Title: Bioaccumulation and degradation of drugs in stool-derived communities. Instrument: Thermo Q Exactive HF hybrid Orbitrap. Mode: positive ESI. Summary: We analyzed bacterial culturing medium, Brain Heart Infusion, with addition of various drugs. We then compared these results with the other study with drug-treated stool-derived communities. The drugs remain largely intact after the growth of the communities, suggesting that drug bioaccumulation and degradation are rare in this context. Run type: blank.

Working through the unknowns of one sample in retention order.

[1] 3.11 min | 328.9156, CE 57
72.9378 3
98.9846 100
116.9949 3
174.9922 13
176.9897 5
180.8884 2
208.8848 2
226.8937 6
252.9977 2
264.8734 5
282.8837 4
Reads as inorganic or metal-containing ion. The spectrum may be mixed.

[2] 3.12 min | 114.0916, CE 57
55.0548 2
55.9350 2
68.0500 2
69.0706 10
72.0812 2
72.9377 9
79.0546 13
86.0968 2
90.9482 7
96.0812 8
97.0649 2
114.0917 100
Tentatively Caprolactam, OC1=NCCCCC1 (C6H11NO, [M+H]+).
Peak assignments: m/z 55.0548 C4H7+ (C2H5NO lost); m/z 68.0500 C4H6N+ (C2H6O lost); m/z 69.0706 C5H9+ (CH3NO lost); m/z 72.0812 C4H10N+ (C2H2O lost); m/z 79.0546 C6H7+ (H2O + NH3 lost); m/z 86.0968 C5H12N+ (CO lost); m/z 96.0812 C6H10N+ (H2O lost); m/z 97.0649 C6H9O+ (NH3 lost); m/z 114.0917 C6H12NO+ precursor
Structure candidates, most likely first: Caprolactam, OC1=NCCCCC1 as [M+H]+: 66%; Aminocaproic acid, NCCCCCC(=O)O as [M+H-H2O]+: 4%; something else: 30%

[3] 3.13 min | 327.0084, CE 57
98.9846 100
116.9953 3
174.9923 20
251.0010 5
Ion formula probably C9H19Cl3O4P+.

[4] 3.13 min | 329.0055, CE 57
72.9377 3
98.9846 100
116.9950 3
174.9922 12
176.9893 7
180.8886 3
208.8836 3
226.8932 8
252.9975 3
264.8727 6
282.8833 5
Ion formula probably C9H19Cl3O4P+. The selected precursor is its M+2 isotope peak.

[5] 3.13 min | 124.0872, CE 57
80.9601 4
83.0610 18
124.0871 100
Ion formula C6H10N3+; adduct and structure open. A better scan would help confirm this.
Peak assignments: m/z 83.0610 C4H7N2+ (C2H3N lost); m/z 124.0871 C6H10N3+ precursor

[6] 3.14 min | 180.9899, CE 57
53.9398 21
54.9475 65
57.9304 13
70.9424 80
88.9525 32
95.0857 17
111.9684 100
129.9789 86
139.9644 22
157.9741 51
Reads as inorganic or metal-containing ion.

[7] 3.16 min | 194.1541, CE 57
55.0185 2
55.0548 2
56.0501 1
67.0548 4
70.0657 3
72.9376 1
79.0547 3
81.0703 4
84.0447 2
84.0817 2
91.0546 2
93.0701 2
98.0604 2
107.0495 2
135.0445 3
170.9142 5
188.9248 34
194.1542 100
Ion formula C12H20NO+; adduct and structure open.

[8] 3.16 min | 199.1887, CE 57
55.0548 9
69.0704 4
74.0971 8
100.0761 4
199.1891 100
Tentatively Azacyclotridecan-2-one, O=C1CCCCCCCCCCCN1 (C12H23NO, [M+H]+). The selected precursor is its M+1 isotope peak.

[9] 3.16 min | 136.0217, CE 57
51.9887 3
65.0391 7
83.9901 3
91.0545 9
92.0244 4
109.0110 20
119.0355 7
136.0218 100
[M+H]+ of C7H5NS; probably Benzothiazole, c1ccc2scnc2c1 or a near isomer.
Peak assignments: m/z 65.0391 C5H5+ (C2HNS lost); m/z 83.9901 C3H2NS+ (C4H4 lost); m/z 109.0110 C6H5S+ (HCN lost); m/z 136.0218 C7H6NS+ precursor
Structure candidates for C7H5NS [M+H]+, most likely first: Benzothiazole, c1ccc2scnc2c1: 40%; something else: 60%

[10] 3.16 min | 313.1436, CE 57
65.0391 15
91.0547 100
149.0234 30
[M+H]+ of C19H20O4; probably Benzyl butyl phthalate, CCCCOC(=O)c1ccccc1C(=O)OCc1ccccc1 or a near isomer. Likely class: Benzene and substituted derivatives.
Peak assignments: m/z 65.0391 C5H5+; m/z 91.0547 C7H7+; m/z 149.0234 C8H5O3+
Structure candidates for C19H20O4 [M+H]+, most likely first: Benzyl butyl phthalate, CCCCOC(=O)c1ccccc1C(=O)OCc1ccccc1: 85%; something else: 15%

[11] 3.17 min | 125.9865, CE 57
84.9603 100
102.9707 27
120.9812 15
Reads as calcium adduct ion (CaC3H4NO2+).

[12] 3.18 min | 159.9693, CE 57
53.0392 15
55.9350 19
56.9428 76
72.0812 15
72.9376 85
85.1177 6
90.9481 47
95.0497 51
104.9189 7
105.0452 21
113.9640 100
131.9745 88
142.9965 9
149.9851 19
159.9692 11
Reads as iron adduct ion (FeC3H6NO3+).

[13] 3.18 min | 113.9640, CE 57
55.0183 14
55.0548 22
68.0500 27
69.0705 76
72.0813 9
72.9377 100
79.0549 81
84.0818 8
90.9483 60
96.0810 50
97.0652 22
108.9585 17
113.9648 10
Reads as iron adduct ion (FeC2H4NO+). The spectrum may be mixed.

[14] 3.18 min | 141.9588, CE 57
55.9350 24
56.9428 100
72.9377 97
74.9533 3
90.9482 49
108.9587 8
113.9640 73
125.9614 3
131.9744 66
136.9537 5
Reads as inorganic or metal-containing ion.

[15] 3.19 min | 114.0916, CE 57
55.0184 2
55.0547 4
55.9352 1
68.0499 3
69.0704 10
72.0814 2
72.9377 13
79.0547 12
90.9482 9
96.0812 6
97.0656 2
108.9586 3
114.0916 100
Ion formula C6H12NO+; adduct and structure open.
Peak assignments: m/z 55.0184 C3H3O+ (C3H9N lost); m/z 55.0547 C4H7+ (C2H5NO lost); m/z 68.0499 C4H6N+ (C2H6O lost); m/z 69.0704 C5H9+ (CH3NO lost); m/z 72.0814 C4H10N+ (C2H2O lost); m/z 79.0547 C6H7+ (H2O + NH3 lost); m/z 96.0812 C6H10N+ (H2O lost); m/z 97.0656 C6H9O+ (NH3 lost); m/z 114.0916 C6H12NO+ precursor

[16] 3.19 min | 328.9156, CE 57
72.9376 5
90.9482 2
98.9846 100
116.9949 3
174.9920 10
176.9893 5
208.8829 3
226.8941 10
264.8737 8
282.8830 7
Reads as inorganic or metal-containing ion. The spectrum may be mixed.

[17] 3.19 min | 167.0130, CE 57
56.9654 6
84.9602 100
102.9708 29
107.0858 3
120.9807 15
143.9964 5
Reads as inorganic or metal-containing ion.

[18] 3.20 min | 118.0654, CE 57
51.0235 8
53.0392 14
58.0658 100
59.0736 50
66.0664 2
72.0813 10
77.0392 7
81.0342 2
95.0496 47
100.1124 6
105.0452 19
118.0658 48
Ion formula C8H8N+; adduct and structure open. The spectrum may be mixed.

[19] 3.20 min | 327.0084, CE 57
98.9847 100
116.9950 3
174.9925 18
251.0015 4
Ion formula probably C9H19Cl3O4P+.

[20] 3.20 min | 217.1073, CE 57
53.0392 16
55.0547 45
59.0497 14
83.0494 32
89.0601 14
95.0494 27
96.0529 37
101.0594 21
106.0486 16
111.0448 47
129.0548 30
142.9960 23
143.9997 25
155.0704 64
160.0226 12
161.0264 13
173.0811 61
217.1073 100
Ion formula probably C10H17O5+.
Peak assignments: m/z 53.0392 C4H5+; m/z 55.0547 C4H7+; m/z 59.0497 C3H7O+; m/z 83.0494 C5H7O+; m/z 89.0601 C4H9O2+; m/z 95.0494 C6H7O+; m/z 101.0594 C5H9O2+; m/z 111.0448 C6H7O2+; m/z 129.0548 C6H9O3+ (C4H8O2 lost); m/z 155.0704 C8H11O3+ (C2H6O2 lost); m/z 173.0811 C8H13O4+ (C2H4O lost); m/z 217.1073 C10H17O5+ precursor
Structure candidates, most likely first: Lactone G (AA-DEG), O=C1CCCCC(=O)OCCOCCO1 as [M+H]+: 6%; 6-ethoxy-5,6-dihydropenillic acid, CCOCC(C)C1(O)OC(=O)C=C1OC as [M+H]+: 4%; bis(2-hydroxyethyl) hexanedioate, O=C(CCCCC(=O)OCCO)OCCO as [M+H-H2O]+: 4%; something else: 86%

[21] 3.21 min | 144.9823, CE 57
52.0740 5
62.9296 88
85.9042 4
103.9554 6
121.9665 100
Reads as inorganic or metal-containing ion.

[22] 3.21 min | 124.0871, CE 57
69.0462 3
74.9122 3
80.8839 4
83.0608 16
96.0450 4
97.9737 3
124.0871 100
Ion formula C6H10N3+; adduct and structure open.

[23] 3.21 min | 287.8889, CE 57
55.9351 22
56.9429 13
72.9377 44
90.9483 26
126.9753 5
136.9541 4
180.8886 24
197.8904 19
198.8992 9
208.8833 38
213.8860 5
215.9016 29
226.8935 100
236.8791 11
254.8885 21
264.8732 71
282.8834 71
Reads as inorganic or metal-containing ion.

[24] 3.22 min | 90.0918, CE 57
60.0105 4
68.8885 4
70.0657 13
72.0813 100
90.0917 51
Ion formula probably C4H12NO+.
Peak assignments: m/z 72.0813 C4H10N+ (H2O lost); m/z 90.0917 C4H12NO+ precursor
Structure candidates for C4H11NO [M+H]+, most likely first: Dimethylethanolamine, CN(C)CCO: 21%; 2-(ethylamino)ethanol, CCNCCO: 4%; something else: 75%

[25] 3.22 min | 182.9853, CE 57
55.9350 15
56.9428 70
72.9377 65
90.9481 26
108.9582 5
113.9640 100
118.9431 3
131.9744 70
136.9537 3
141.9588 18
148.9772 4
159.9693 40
Reads as inorganic or metal-containing ion.
